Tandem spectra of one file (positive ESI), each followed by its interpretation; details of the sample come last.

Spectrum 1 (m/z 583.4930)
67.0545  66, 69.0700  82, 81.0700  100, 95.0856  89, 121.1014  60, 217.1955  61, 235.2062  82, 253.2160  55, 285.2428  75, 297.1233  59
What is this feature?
Candidate ion formulas, none certain: C35H67O6+, score 0.90. The first would be C35H66O6 as [M+H]+. If C35H67O6+: peaks explained: 285.2428 C17H33O3+, 253.2160 C16H29O2+, 235.2062 C16H27O+, 217.1955 C16H25+, 121.1014 C9H13+, 95.0856 C7H11+, 81.0700 C6H9+, 69.0700 C5H9+, 67.0545 C5H7+. Retention time: 206 s.

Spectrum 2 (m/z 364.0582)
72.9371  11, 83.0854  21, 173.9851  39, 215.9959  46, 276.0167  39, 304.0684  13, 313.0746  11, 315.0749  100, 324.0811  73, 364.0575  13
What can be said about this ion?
By mass alone: 83.0854 C6H11+. Retention time: 369 s.

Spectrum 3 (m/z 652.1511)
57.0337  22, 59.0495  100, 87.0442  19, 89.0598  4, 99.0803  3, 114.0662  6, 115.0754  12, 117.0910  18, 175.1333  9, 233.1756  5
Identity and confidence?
Candidate ion formulas, none certain: C28H30NO17+, score 0.89. If C28H30NO17+: assigned ions: 175.1333 C9H19O3+, 117.0910 C6H13O2+, 115.0754 C6H11O2+, 89.0598 C4H9O2+, 87.0442 C4H7O2+, 59.0495 C3H7O+, 57.0337 C3H5O+. Retention time: 248 s.

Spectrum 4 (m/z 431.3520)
57.0703  24 (C4H9+), 71.0858  16 (C5H11+), 81.0701  16 (C6H9+), 95.0856  17 (C7H11+), 112.9998  26, 151.0754  35 (C9H11O2+), 167.0704  100 (C9H11O3+), 169.0263  25, 207.1025  17 (C12H15O3+), 431.3515  56 (precursor)
Which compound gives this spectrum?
C28H47O3+; most likely C28H46O3 as [M+H]+. No structure assigned. Retention time: 231 s.
Candidates for C28H46O3 [M+H]+, with the chance of each: CC(=CCC1=C(O)C(C)=C(C)C(=O)C1=O)CCCC(C)CCCC(C)CCCC(C)C 0.25; CC1=C(C)C2=C(CCC(C)(CCCC(C)CCCC(C)CCCC(C)C)O2)C(=O)C1=O 0.19; 2-hexadecyl-2,7,8-trimethyl-3,4-dihydrochromene-5,6-dione, CCCCCCCCCCCCCCCCC1(C)CCC2=C(O1)C(C)=C(C)C(=O)C2=O 0.03; not listed 0.53

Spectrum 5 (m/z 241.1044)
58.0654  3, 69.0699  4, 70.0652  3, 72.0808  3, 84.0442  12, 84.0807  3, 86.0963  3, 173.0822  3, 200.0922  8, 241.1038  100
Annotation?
By mass alone: 173.0822 C9H9N4+, 86.0963 C5H12N+, 84.0807 C5H10N+, 84.0442 C4H6NO+, 72.0808 C4H10N+, 70.0652 C4H8N+, 69.0699 C5H9+, 58.0654 C3H8N+. Retention time: 235 s.

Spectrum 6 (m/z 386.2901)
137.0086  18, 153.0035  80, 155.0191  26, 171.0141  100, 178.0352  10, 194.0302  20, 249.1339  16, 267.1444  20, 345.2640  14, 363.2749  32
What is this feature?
Tentative composition C21H40NO5+. The call may need more than this one scan. Much of the strong signal is not assigned to this ion. Retention time: 202 s.

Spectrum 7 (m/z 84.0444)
55.0546  5, 56.0498  87 (C3H6N+ (CO lost)), 57.0532  48, 67.0293  2, 67.0544  6, 69.0574  4, 84.0445  100 (precursor)
Identity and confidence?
Tentative composition C4H6NO+. May be an in-source fragment. Retention time: 270 s.

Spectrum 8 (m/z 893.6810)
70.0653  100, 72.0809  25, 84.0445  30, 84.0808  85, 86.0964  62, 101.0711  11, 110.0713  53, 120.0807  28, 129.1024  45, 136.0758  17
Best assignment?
By mass alone: 136.0758 C8H10NO+, 129.1024 C6H13N2O+, 120.0807 C8H10N+, 110.0713 C5H8N3+, 101.0711 C4H9N2O+, 86.0964 C5H12N+, 84.0808 C5H10N+, 84.0445 C4H6NO+, 72.0809 C4H10N+, 70.0653 C4H8N+. Retention time: 373 s.

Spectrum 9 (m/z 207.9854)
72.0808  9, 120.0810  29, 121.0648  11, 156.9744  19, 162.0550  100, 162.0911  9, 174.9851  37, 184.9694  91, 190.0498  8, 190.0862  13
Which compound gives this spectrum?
No annotation. Retention time: 424 s.

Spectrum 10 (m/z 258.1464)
81.0449  13 (C4H5N2+), 104.1071  88, 110.0712  26 (C5H8N3+), 122.0712  24 (C6H8N3+), 134.0714  14 (C7H8N3+), 136.0870  15 (C7H10N3+), 175.0977  30 (C9H11N4+ (C3H5N3 lost)), 216.1243  13 (C11H14N5+ (CH2N2 lost)), 217.1202  13 (C10H13N6+ (C2H3N lost)), 258.1461  100 (precursor)
Identity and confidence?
Tentative composition C12H16N7+. This ion alone may not settle the call. Retention time: 270 s.

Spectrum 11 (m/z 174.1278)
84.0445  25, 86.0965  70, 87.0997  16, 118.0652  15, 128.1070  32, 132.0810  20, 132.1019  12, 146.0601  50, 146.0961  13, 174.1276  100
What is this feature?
Ion formula C12H16N+; adduct and structure open. Retention time: 211 s.

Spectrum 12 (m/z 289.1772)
84.0446  3, 124.0871  97 (C6H10N3+), 125.0708  3, 148.0869  10 (C8H10N3+), 166.0977  100 (C8H12N3O+), 190.0973  2, 271.2057  3, 289.1776  7 (precursor)
Best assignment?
C14H21N6O+; most likely C14H20N6O as [M+H]+. No structure assigned. This scan alone may not settle the call. Retention time: 337 s.

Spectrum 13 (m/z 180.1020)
91.0543  31 (C7H7+ (C3H7NO2 lost)), 112.9661  19, 119.0493  33 (C8H7O+ (C2H7NO lost)), 123.0442  41 (C7H7O2+ (C3H7N lost)), 130.9821  25, 136.0759  100 (C8H10NO+ (C2H4O lost)), 147.0441  19, 158.9762  15, 158.9888  22, 165.0547  34
Annotation?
Ion formula C10H14NO2+; adduct and structure open. This scan alone may not settle the call. Retention time: 390 s.

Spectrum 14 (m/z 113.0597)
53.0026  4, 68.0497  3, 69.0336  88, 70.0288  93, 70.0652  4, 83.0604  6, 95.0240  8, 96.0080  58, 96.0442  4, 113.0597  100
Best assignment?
Ion formula C6H9O2+; adduct and structure open. Retention time: 200 s.

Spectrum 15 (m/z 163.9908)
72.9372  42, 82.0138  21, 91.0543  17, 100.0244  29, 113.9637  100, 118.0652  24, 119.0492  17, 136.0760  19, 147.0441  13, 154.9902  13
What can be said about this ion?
Probably not a sample metabolite as such: iron adduct ion, FeC5H6N3+. Retention time: 357 s.

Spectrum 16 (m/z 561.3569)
62.0602  60 (C2H8NO+), 95.0857  23 (C7H11+), 107.0854  19 (C8H11+), 126.0221  57 (C2H8NO3S+), 209.1325  24, 227.1433  19 (C16H19O+), 337.2536  48, 462.2679  100 (C26H40NO4S+ (C2H13NO3 lost)), 464.2756  30, 480.2775  37 (C26H42NO5S+ (C2H11NO2 lost))
What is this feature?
C28H53N2O7S+; most likely C28H49NO7S as [M+NH4]+. No structure assigned. Likely class: Steroids and steroid derivatives. Retention time: 226 s.
Candidates for C28H49NO7S [M+NH4]+, with the chance of each: CCOC1CCC2(C)C(C1)CC(O)C1C2CC(O)C2(C)C(C(C)CCC(=O)NCCS(=O)(=O)O)CCC12 (in silico) 0.07; CCOC1CC2CC(O)CCC2(C)C2CC(O)C3(C)C(C(C)CCC(=O)NCCS(=O)(=O)O)CCC3C12 (in silico) 0.06; not listed 0.87

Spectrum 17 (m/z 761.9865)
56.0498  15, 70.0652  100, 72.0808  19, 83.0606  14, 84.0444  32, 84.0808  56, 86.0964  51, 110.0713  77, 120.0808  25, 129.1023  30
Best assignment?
By mass alone: 129.1023 C6H13N2O+, 120.0808 C8H10N+, 110.0713 C5H8N3+, 86.0964 C5H12N+, 84.0808 C5H10N+, 84.0444 C4H6NO+, 83.0606 C4H7N2+, 72.0808 C4H10N+, 70.0652 C4H8N+, 56.0498 C3H6N+. Retention time: 379 s.

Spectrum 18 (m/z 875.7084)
67.0545  53 (C5H7+), 69.0700  20 (C5H9+), 79.0543  21 (C6H7+), 81.0700  61 (C6H9+), 83.0856  14 (C6H11+), 93.0700  21 (C7H9+), 95.0856  47 (C7H11+), 117.0911  15 (C6H13O2+), 595.4722  18 (C39H63O4+), 875.7103  100 (precursor)
What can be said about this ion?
Tentative composition C55H96NaO6+. Retention time: 262 s.

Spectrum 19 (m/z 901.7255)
67.0545  48 (C5H7+), 69.0701  14 (C5H9+), 79.0543  16 (C6H7+), 81.0700  48 (C6H9+), 91.0544  11 (C7H7+), 93.0700  17 (C7H9+), 95.0856  32 (C7H11+), 109.1014  13 (C8H13+), 621.4854  29 (C39H66NaO4+), 901.7264  100 (precursor)
Best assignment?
Tentative composition C57H98NaO6+. Retention time: 284 s.

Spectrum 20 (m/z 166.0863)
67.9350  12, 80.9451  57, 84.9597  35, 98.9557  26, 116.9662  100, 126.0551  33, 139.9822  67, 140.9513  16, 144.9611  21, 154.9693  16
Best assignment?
Tentative composition C9H12NO2+. This scan alone may not settle the call. Much of the strong signal is not assigned to this ion. Retention time: 397 s.

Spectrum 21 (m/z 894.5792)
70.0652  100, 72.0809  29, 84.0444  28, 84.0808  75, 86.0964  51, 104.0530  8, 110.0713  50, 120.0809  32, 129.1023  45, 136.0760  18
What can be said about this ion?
By mass alone: 136.0760 C8H10NO+, 129.1023 C6H13N2O+, 120.0809 C8H10N+, 110.0713 C5H8N3+, 86.0964 C5H12N+, 84.0808 C5H10N+, 84.0444 C4H6NO+, 72.0809 C4H10N+, 70.0652 C4H8N+. Retention time: 370 s.

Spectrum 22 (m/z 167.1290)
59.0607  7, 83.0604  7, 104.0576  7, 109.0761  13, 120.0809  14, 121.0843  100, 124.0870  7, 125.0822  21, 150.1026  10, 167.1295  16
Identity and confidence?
Ion formula C8H15N4+; adduct and structure open. Much of the strong signal is not assigned to this ion. Retention time: 225 s.

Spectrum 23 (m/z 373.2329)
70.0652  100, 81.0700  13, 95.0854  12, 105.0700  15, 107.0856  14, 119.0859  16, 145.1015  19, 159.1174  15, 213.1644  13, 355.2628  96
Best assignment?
By mass alone: 159.1174 C12H15+, 145.1015 C11H13+, 119.0859 C9H11+, 107.0856 C8H11+, 105.0700 C8H9+, 95.0854 C7H11+, 81.0700 C6H9+, 70.0652 C4H8N+. Retention time: 285 s.

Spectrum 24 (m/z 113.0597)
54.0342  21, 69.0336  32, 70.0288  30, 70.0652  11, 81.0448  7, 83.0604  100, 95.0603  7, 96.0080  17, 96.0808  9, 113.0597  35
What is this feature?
By mass alone: 83.0604 C4H7N2+, 81.0448 C4H5N2+, 70.0288 C3H4NO+, 69.0336 C4H5O+, 54.0342 C3H4N+. Retention time: 269 s.

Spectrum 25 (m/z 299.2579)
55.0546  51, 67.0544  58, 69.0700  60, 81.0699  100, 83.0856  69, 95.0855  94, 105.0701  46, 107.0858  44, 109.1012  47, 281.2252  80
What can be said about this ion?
By mass alone: 109.1012 C8H13+, 95.0855 C7H11+, 83.0856 C6H11+, 81.0699 C6H9+, 69.0700 C5H9+, 67.0544 C5H7+, 55.0546 C4H7+. Retention time: 347 s.

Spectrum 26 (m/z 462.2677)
105.0701  19 (C8H9+), 126.0220  100 (C2H8NO3S+), 157.1010  23 (C12H13+), 159.1171  19 (C12H15+), 199.1481  18 (C15H19+), 208.0645  18 (C7H14NO4S+), 209.1325  18 (C16H17+), 319.2429  28 (C24H31+), 337.2528  49 (C24H33O+), 462.2678  99 (precursor)
What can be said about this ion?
Tentative composition C26H40NO4S+. Retention time: 395 s.

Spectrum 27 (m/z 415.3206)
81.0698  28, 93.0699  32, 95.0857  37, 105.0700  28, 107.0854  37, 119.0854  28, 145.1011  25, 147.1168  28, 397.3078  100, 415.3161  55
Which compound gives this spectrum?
By mass alone: 147.1168 C11H15+, 145.1011 C11H13+, 119.0854 C9H11+, 107.0854 C8H11+, 105.0700 C8H9+, 95.0857 C7H11+, 93.0699 C7H9+, 81.0698 C6H9+. Retention time: 212 s.

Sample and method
Sample origin: Mus musculus
Acquired on: Q Exactive
Preparation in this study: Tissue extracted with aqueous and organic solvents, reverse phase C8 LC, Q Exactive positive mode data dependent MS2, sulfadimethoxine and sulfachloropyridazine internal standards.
Treatment: Trypanosoma cruzi infection
Method: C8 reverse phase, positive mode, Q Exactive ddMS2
Time: 89 days post infection
Material: small intestine contents
Title: Mice GIMap Small-Intestine Positive
Repository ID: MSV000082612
